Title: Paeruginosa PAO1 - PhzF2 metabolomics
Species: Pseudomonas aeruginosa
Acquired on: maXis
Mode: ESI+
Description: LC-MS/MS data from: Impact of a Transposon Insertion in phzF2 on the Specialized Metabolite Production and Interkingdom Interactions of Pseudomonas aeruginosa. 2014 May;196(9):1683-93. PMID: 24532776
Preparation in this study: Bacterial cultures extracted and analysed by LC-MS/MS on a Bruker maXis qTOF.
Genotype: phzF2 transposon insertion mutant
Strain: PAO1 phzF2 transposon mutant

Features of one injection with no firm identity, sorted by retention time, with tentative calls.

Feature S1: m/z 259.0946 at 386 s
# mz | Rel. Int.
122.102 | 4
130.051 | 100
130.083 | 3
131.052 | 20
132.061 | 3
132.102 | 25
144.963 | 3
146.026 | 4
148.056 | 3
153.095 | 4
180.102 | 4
The ion at 130.051 would be the monomer if this is a proton-bound dimer. Precursor loses C5H7NO3 to 130.051. Ranked ion formulas (unconfirmed): C10H15N2O6+ (score 0.11, explains 41%). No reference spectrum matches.

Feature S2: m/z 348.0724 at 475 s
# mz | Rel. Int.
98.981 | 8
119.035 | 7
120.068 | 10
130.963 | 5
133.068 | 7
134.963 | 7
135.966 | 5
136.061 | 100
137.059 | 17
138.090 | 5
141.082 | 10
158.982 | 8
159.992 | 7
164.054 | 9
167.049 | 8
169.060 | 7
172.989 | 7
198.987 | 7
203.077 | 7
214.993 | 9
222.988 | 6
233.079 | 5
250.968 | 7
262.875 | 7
Likely adenosine 5'-monophosphate, Nc1ncnc2c1ncn2C1OC(COP(=O)(O)O)C(O)C1O or a close isomer (C10H14N5O7P, [M+H]+). Estimated probability 0.82.
Peak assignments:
  203.077 C6H11N4O4+
  169.060 C7H9N2O3+
  130.963 C2N2O3P+
Structure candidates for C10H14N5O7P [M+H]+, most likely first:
  adenosine 5'-monophosphate, Nc1ncnc2c1ncn2C1OC(COP(=O)(O)O)C(O)C1O 0.35
  3'-AMP, Nc1ncnc2c1ncn2C1OC(CO)C(OP(=O)(O)O)C1O 0.11
  2'-Adenylic acid, Nc1ncnc2c1ncn2C1OC(CO)C(O)C1OP(=O)(O)O 0.11
  Nc1ncnc2c1ncn2C1(O)OCC(OCP(=O)(O)O)C1O 0.06
  none of these 0.37

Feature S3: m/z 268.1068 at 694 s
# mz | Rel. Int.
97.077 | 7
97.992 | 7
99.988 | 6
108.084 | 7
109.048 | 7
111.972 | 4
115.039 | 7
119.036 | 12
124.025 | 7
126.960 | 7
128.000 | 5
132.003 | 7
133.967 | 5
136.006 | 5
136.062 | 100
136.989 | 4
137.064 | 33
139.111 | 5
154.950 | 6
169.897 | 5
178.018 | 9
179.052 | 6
C10H14N5O4+; most likely C10H13N5O4 as [M+H]+. No structure assigned. A better scan would help confirm this. Estimated probability 0.88.
Peak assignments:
  136.062 C5H6N5+
  115.039 C5H7O3+
  97.077 C5H9N2+
Structure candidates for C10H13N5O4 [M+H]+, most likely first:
  Adenosine, Nc1ncnc2c1ncn2C1OC(CO)C(O)C1O 0.10
  2-(hydroxymethyl)-5-(2-imino-1H-purin-9-yl)oxolane-3,4-diol, N=c1nc2c(c[nH]1)ncn2C1OC(CO)C(O)C1O 0.03
  none of these 0.87

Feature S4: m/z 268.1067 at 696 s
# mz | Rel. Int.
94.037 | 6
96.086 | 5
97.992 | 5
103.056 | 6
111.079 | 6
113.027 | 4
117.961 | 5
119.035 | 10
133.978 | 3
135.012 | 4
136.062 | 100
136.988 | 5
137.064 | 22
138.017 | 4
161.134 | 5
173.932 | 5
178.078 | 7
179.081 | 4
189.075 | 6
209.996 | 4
[M+H]+ of C10H13N5O4, probably Adenosine, Nc1ncnc2c1ncn2C1OC(CO)C(O)C1O. Estimated probability 0.72.
Peak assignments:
  136.062 C5H6N5+ protonated adenine
Structure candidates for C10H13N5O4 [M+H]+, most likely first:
  Adenosine, Nc1ncnc2c1ncn2C1OC(CO)C(O)C1O 0.72
  none of these 0.28

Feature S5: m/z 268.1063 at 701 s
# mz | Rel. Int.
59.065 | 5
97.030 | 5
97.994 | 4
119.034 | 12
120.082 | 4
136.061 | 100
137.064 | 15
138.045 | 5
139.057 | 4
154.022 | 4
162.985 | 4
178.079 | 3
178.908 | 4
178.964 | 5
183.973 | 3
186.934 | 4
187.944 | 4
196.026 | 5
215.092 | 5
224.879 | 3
C10H14N5O4+; most likely C10H13N5O4 as [M+H]+. No structure assigned. A better scan would help confirm this. Estimated probability 0.88.
Peak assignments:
  97.030 C5H5O2+
Structure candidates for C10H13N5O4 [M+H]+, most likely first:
  Adenosine, Nc1ncnc2c1ncn2C1OC(CO)C(O)C1O 0.10
  2-(hydroxymethyl)-5-(2-imino-1H-purin-9-yl)oxolane-3,4-diol, N=c1nc2c(c[nH]1)ncn2C1OC(CO)C(O)C1O 0.03
  none of these 0.87

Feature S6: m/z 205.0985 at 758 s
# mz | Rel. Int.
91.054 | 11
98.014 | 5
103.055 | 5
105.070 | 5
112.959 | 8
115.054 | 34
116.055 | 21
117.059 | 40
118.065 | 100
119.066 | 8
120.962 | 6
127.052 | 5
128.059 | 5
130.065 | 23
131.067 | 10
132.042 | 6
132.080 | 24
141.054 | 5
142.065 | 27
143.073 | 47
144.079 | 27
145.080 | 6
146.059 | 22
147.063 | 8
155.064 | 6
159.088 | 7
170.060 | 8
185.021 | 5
C11H13N2O2+; most likely C11H12N2O2 as [M+H]+. No structure assigned. Estimated probability 0.97.
Peak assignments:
  170.060 C11H8NO+ loss of H2O + NH3
  146.059 C9H8NO+ loss of C2H5NO
  142.065 C10H8N+ loss of CH5NO2
  132.080 C9H10N+ loss of C2H3NO2
  130.065 C9H8N+ loss of C2H5NO2
  118.065 C8H8N+ loss of C3H5NO2
  115.054 C9H7+ loss of C2H6N2O2
  105.070 C8H9+
  103.055 C8H7+
  91.054 C7H7+
Structure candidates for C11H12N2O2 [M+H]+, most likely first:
  Tryptophan, NC(Cc1c[nH]c2ccccc12)C(=O)O 0.30
  none of these 0.70

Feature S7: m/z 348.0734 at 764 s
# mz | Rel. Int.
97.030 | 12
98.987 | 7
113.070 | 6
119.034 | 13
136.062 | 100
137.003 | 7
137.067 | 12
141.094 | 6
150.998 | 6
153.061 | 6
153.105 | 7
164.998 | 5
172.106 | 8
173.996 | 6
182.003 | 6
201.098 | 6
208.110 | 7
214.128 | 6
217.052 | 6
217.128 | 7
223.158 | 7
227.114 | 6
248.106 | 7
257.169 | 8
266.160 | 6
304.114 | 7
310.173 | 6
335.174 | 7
Tentatively adenosine 5'-monophosphate, Nc1ncnc2c1ncn2C1OC(COP(=O)(O)O)C(O)C1O or a related isomer (C10H14N5O7P, [M+H]+). Estimated probability 0.70.
Peak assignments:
  227.114 C9H15N4O3+
  201.098 C7H13N4O3+
  97.030 C5H5O2+
Structure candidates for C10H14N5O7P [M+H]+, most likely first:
  2'-Adenylic acid, Nc1ncnc2c1ncn2C1OC(CO)C(O)C1OP(=O)(O)O 0.26
  adenosine 5'-monophosphate, Nc1ncnc2c1ncn2C1OC(COP(=O)(O)O)C(O)C1O 0.05
  3'-AMP, Nc1ncnc2c1ncn2C1OC(CO)C(OP(=O)(O)O)C1O 0.04
  7-(5-O-phosphono-ribofuranosyl)-7H-purin-2-amine, N=c1nc2ncn(C3OC(COP(=O)(O)O)C(O)C3O)c2c[nH]1 0.04
  N=c1ncn(C2OC(COP(=O)(O)O)C(O)C2O)c2nc[nH]c12 0.03
  none of these 0.58

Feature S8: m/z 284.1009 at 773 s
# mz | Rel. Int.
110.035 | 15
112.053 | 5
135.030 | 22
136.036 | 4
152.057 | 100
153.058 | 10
Tentatively Guanosine, Nc1nc2c(ncn2C2OC(CO)C(O)C2O)c(=O)[nH]1 (C10H13N5O5, [M+H]+). Estimated probability 0.70.
Peak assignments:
  152.057 C5H6N5O+
  110.035 C4H4N3O+
Structure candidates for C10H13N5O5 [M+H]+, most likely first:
  Guanosine, Nc1nc2c(ncn2C2OC(CO)C(O)C2O)c(=O)[nH]1 0.70
  none of these 0.30
